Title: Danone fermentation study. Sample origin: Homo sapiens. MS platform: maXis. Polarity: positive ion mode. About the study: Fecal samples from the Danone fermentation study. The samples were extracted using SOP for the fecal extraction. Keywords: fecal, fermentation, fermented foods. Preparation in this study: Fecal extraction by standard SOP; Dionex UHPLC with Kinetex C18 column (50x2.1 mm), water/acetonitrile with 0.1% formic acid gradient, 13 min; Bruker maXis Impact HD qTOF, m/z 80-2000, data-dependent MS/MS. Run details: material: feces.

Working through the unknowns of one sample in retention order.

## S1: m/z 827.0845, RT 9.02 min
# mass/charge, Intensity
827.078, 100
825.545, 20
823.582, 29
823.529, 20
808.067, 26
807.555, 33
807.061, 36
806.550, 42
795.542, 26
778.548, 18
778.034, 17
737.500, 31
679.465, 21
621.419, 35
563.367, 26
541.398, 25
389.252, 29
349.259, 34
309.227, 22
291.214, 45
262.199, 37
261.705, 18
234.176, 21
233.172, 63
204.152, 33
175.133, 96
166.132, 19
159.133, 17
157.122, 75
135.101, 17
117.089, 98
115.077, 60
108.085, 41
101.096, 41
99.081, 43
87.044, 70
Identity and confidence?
Low-mass fragments fit 135.101 C6H15O3+, 101.096 C6H13O+, 87.044 C4H7O2+.

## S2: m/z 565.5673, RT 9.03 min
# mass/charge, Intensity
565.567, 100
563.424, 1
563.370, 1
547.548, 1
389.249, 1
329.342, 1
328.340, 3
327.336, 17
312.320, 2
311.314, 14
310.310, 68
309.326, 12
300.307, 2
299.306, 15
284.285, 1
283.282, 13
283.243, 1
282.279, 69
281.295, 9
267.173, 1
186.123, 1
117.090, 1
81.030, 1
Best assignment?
[M+H]+ of C36H72N2O2; probably N-[2-(hexadecanoylamino)ethyl]octadecanamide, CCCCCCCCCCCCCCCCCC(=O)NCCNC(=O)CCCCCCCCCCCCCCC or a near isomer. Class: Fatty Acyls. (p = 0.73).
Possible structures for C36H72N2O2 [M+H]+ (probability): N-[2-(hexadecanoylamino)ethyl]octadecanamide, CCCCCCCCCCCCCCCCCC(=O)NCCNC(=O)CCCCCCCCCCCCCCC 0.73; none of these 0.27
Fragment ions: m/z 281.295 C18H37N2+; m/z 282.279 C18H36NO+; m/z 299.306 C18H39N2O+; m/z 309.326 C20H41N2+; m/z 310.310 C20H40NO+; m/z 327.336 C20H43N2O+; m/z 565.567 precursor

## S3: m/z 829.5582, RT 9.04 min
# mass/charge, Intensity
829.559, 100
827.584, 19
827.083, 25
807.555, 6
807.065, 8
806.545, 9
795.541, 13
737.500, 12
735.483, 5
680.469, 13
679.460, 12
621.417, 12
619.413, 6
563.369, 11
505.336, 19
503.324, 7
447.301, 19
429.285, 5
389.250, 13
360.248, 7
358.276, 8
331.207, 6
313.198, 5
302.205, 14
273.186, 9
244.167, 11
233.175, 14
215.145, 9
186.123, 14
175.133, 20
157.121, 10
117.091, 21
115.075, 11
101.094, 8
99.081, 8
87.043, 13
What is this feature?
Low-mass fragments fit 115.075 C6H11O2+, 99.081 C6H11O+, 87.043 C4H7O2+.

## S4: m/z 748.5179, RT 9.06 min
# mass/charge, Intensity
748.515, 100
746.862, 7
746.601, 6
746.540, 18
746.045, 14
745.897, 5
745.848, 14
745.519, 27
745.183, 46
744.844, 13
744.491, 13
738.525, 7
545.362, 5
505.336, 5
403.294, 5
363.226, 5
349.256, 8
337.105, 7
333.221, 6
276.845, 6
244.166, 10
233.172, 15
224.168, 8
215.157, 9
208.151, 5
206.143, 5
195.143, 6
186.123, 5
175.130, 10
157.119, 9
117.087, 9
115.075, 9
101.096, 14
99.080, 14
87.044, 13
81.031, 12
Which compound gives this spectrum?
Low-mass fragments fit 115.075 C6H11O2+, 101.096 C6H13O+, 99.080 C6H11O+, 87.044 C4H7O2+.

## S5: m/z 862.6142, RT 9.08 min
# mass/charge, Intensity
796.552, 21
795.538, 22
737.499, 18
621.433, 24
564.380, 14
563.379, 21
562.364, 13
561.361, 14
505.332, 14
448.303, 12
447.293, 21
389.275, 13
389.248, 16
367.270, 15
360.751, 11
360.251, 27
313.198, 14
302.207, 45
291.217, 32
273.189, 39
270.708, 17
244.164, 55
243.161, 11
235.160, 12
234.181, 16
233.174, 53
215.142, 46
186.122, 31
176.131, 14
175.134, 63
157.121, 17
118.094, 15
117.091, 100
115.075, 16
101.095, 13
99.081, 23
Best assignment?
Low-mass fragments fit 117.091 C6H13O2+, 115.075 C6H11O2+, 99.081 C6H11O+.

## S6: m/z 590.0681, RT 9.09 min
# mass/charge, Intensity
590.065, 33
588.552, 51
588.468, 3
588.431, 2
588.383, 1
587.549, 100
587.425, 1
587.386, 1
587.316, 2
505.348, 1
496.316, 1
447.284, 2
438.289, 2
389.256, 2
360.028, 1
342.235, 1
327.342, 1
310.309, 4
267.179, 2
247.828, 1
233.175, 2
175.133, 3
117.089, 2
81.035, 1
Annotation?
Reads as inorganic or metal-containing ion. A better scan would help confirm this. (p = 0.78)

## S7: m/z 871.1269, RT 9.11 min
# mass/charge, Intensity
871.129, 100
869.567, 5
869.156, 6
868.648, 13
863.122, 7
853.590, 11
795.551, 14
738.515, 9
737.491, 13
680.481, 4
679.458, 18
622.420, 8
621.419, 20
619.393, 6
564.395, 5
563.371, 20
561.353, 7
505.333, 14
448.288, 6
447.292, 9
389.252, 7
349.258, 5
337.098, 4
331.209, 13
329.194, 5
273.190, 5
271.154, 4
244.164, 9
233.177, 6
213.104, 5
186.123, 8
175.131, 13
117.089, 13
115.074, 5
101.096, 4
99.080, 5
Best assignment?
Low-mass fragments fit 101.096 C6H13O+, 99.080 C6H11O+.

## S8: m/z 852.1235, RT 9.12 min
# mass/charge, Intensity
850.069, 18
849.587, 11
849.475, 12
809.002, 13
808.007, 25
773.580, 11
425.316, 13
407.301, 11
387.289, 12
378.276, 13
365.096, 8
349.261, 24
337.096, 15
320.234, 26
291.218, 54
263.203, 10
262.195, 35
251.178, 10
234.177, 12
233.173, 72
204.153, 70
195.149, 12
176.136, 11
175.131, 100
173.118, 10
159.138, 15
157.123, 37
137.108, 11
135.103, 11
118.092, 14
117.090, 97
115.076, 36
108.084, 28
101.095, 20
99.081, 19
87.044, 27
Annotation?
Low-mass fragments fit 137.108 C8H13N2+, 115.076 C6H11O2+, 87.044 C4H7O2+.
